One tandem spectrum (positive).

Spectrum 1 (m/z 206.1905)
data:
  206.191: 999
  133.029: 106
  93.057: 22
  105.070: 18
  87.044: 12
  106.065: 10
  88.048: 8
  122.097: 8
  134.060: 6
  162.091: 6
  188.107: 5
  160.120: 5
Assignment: Fragments with one fitting formula: 122.097 C8H12N+, 106.065 C7H8N+, 105.070 C8H9+. No formula scored well. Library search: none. tR 482 s.

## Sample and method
Source given for the study: environmental samples
MS platform: Q Exactive
Study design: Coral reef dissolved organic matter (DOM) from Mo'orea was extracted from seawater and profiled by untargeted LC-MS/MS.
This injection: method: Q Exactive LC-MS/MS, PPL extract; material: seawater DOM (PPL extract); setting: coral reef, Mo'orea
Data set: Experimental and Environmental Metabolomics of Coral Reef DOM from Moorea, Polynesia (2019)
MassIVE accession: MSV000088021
